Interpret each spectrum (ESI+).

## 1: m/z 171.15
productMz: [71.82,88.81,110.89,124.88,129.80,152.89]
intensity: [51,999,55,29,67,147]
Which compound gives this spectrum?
Best ion formula, uncertain: C9H19N2O+. The call may need more than this one scan. Retention time: 2332 s. Energy setting: 35.

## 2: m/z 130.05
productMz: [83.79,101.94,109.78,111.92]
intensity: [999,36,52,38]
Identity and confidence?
Best ion formula, uncertain: C5H8NO3+. The call may need more than this one scan. Retention time: 2326 s. Energy setting: 35.

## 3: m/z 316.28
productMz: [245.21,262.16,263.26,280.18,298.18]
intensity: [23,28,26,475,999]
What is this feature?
Best ion formula, uncertain: C18H38NO3+. The call may need more than this one scan. Retention time: 2316 s. Energy setting: 35.

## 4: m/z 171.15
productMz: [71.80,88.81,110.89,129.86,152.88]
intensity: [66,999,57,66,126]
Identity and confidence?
Best ion formula, uncertain: C9H19N2O+. The call may need more than this one scan. Retention time: 2301 s. Energy setting: 35.

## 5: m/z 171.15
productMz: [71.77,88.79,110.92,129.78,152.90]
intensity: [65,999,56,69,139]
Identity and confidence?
Best ion formula, uncertain: C9H19N2O+. The call may need more than this one scan. Retention time: 2307 s. Energy setting: 35.

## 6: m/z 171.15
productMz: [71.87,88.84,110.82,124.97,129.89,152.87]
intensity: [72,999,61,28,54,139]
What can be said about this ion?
Best ion formula, uncertain: C9H19N2O+. The call may need more than this one scan. Retention time: 2334 s. Energy setting: 35.

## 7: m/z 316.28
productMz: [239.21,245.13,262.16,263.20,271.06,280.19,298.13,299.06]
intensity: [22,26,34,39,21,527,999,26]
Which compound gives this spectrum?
Best ion formula, uncertain: C18H38NO3+. The call may need more than this one scan. Retention time: 2326 s. Energy setting: 35.

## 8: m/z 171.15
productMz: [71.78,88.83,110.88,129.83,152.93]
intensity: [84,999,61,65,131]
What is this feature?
Best ion formula, uncertain: C9H19N2O+. The call may need more than this one scan. Retention time: 2305 s. Energy setting: 35.

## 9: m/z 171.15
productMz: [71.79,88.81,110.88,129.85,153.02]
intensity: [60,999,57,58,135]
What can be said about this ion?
Best ion formula, uncertain: C9H19N2O+. The call may need more than this one scan. Retention time: 2299 s. Energy setting: 35.

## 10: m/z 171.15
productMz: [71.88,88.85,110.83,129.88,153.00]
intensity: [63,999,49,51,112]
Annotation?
Best ion formula, uncertain: C9H19N2O+. The call may need more than this one scan. Retention time: 2292 s. Energy setting: 35.

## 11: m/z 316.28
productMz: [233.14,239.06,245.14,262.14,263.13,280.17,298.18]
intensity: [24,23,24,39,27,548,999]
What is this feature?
Best ion formula, uncertain: C18H38NO3+. The call may need more than this one scan. Retention time: 2318 s. Energy setting: 35.

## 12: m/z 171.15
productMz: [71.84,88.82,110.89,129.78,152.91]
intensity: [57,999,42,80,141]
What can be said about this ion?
Best ion formula, uncertain: C9H19N2O+. The call may need more than this one scan. Retention time: 2340 s. Energy setting: 35.

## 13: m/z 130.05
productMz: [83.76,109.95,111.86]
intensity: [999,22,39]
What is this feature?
Best ion formula, uncertain: C5H8NO3+. The call may need more than this one scan. Retention time: 2317 s. Energy setting: 35.

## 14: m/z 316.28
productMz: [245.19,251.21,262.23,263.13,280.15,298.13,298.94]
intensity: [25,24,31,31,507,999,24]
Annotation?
Best ion formula, uncertain: C18H38NO3+. The call may need more than this one scan. Retention time: 2320 s. Energy setting: 35.

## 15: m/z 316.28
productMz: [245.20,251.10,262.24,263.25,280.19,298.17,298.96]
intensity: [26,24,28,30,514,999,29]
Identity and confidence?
Best ion formula, uncertain: C18H38NO3+. The call may need more than this one scan. Retention time: 2323 s. Energy setting: 35.

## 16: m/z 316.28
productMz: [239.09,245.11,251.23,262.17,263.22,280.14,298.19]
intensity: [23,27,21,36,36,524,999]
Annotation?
Best ion formula, uncertain: C18H38NO3+. The call may need more than this one scan. Retention time: 2322 s. Energy setting: 35.

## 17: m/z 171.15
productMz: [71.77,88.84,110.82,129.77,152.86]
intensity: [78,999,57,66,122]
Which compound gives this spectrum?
Best ion formula, uncertain: C9H19N2O+. The call may need more than this one scan. Retention time: 2280 s. Energy setting: 35.

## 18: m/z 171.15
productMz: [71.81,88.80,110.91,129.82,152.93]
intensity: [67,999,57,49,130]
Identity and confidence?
Best ion formula, uncertain: C9H19N2O+. The call may need more than this one scan. Retention time: 2338 s. Energy setting: 35.

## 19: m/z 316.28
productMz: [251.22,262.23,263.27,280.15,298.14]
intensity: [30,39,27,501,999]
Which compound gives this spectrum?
Best ion formula, uncertain: C18H38NO3+. The call may need more than this one scan. Retention time: 2309 s. Energy setting: 35.

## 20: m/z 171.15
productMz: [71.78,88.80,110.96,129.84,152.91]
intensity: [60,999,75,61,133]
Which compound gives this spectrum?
Best ion formula, uncertain: C9H19N2O+. The call may need more than this one scan. Retention time: 2288 s. Energy setting: 35.

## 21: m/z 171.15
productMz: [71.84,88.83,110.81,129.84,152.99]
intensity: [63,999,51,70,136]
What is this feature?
Best ion formula, uncertain: C9H19N2O+. The call may need more than this one scan. Retention time: 2342 s. Energy setting: 35.

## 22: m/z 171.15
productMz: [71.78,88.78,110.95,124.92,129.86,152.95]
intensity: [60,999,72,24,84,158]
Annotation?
Best ion formula, uncertain: C9H19N2O+. The call may need more than this one scan. Retention time: 2336 s. Energy setting: 35.

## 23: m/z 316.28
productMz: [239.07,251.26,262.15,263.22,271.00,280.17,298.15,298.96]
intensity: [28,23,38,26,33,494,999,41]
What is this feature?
Best ion formula, uncertain: C18H38NO3+. The call may need more than this one scan. Retention time: 2328 s. Energy setting: 35.

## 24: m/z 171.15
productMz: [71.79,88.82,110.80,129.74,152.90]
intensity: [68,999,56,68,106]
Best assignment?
Best ion formula, uncertain: C9H19N2O+. The call may need more than this one scan. Retention time: 2297 s. Energy setting: 35.

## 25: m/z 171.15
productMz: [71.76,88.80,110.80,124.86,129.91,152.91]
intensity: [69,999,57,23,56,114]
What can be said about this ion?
Best ion formula, uncertain: C9H19N2O+. The call may need more than this one scan. Retention time: 2303 s. Energy setting: 35.

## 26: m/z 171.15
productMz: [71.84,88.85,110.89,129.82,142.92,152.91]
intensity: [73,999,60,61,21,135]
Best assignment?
Best ion formula, uncertain: C9H19N2O+. The call may need more than this one scan. Retention time: 2284 s. Energy setting: 35.

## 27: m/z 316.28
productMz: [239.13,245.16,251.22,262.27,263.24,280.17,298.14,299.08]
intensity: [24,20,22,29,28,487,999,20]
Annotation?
Best ion formula, uncertain: C18H38NO3+. The call may need more than this one scan. Retention time: 2307 s. Energy setting: 35.

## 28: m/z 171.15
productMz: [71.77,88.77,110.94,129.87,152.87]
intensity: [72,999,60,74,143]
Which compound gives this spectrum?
Best ion formula, uncertain: C9H19N2O+. The call may need more than this one scan. Retention time: 2286 s. Energy setting: 35.

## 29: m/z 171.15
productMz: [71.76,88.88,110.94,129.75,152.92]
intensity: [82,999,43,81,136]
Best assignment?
Best ion formula, uncertain: C9H19N2O+. The call may need more than this one scan. Retention time: 2295 s. Energy setting: 35.

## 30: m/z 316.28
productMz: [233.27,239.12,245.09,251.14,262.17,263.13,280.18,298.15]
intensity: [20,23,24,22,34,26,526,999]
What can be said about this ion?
Best ion formula, uncertain: C18H38NO3+. The call may need more than this one scan. Retention time: 2315 s. Energy setting: 35.

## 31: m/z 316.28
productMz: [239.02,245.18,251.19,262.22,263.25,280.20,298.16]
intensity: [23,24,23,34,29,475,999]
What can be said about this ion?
Best ion formula, uncertain: C18H38NO3+. The call may need more than this one scan. Retention time: 2313 s. Energy setting: 35.

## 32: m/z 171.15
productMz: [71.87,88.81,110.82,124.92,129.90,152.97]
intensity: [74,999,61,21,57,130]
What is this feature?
Best ion formula, uncertain: C9H19N2O+. The call may need more than this one scan. Retention time: 2290 s. Energy setting: 35.

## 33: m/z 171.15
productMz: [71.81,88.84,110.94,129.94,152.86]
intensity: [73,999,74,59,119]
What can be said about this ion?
Best ion formula, uncertain: C9H19N2O+. The call may need more than this one scan. Retention time: 2282 s. Energy setting: 35.

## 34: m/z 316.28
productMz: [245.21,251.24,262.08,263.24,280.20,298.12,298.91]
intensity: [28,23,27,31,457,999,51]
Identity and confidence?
Best ion formula, uncertain: C18H38NO3+. The call may need more than this one scan. Retention time: 2330 s. Energy setting: 35.

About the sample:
Study organism: Solanum lycopersicum
Mass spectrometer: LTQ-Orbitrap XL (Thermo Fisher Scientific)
Sample metadata: dev stage: stage 2 fruit; organism: Solanum lycopersicum; tissue: fruit; isolate: KTP001
Title: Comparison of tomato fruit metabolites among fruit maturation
